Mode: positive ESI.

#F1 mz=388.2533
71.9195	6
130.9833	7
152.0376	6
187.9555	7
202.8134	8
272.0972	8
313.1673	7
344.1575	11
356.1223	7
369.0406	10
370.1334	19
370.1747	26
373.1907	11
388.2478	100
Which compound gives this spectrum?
Ion formula probably C16H38NO9+. This scan alone may not settle the call. It comes off at 193 s.

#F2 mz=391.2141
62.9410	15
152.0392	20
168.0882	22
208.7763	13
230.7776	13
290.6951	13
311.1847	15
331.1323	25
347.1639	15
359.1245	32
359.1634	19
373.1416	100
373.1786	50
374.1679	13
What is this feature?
Ion formula probably C26H28N2Na+. It comes off at 194 s.

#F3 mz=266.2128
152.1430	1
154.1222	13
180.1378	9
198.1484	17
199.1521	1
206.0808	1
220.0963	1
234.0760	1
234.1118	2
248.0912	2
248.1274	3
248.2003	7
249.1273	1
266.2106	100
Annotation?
Mass differences fit H2O to 248.2003. Low-mass fragments fit 154.1222 C9H16NO+. It comes off at 196 s.

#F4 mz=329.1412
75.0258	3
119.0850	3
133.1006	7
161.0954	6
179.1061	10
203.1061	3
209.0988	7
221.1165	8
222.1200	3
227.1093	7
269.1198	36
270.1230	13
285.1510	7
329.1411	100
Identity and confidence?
Mass differences fit CO2 to 285.1510, C2H4O2 to 269.1198. Low-mass fragments fit 133.1006 C10H13+, 119.0850 C9H11+. It comes off at 197 s.

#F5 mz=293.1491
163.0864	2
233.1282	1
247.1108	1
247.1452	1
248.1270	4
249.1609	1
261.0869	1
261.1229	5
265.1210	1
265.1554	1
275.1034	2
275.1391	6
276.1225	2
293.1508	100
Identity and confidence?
Mass differences fit NH3 to 276.1225, CH4O to 261.1229, CH3NO to 248.1270, C2H4O2 to 233.1282. It comes off at 198 s.

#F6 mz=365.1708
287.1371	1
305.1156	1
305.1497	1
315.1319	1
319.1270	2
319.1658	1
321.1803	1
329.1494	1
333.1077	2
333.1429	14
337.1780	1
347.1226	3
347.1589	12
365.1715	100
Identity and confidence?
Mass differences fit H2O to 347.1589, CH4O to 333.1429, C2H6O to 319.1270. Candidate ion formulas, none certain: C18H25N2O6+ 0.84. The first would be C18H24N2O6 as [M+H]+. Under C18H25N2O6+: assigned ions: 347.1589 C18H23N2O5+, 333.1429 C17H21N2O5+, 321.1803 C17H25N2O4+, 319.1270 C16H19N2O5+, 315.1319 C17H19N2O4+, 287.1371 C16H19N2O3+. It comes off at 200 s.

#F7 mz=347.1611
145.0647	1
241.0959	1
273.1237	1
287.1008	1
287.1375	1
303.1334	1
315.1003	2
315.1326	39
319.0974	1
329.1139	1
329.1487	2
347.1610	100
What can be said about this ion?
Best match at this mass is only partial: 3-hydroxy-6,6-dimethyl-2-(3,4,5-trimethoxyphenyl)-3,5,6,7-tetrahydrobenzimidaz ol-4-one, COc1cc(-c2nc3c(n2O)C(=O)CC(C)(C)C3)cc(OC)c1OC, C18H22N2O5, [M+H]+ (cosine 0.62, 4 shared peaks). It comes off at 204 s.

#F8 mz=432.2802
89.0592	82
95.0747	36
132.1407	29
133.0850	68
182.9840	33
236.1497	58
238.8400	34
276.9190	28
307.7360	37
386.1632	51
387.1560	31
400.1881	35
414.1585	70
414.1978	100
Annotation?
The ion is C18H42NO10+. This scan alone may not settle the call. It comes off at 206 s.

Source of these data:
Source given for the study: environmental samples
Mass spectrometer: LTQ Orbitrap Elite
Study design: Marine dissolved organic matter was collected from a pier over a diel cycle in 2022 and profiled by non-targeted LC-MS/MS in positive mode.
Preparation in this study: Seawater dissolved organic matter extracted by PPL solid-phase extraction; DDA LC-MS/MS in positive mode on an LTQ Orbitrap Elite.
Method: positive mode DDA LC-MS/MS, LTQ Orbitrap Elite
Setting: coastal pier, diel sampling
Material: seawater dissolved organic matter
Extract: PPL solid-phase extraction
Project: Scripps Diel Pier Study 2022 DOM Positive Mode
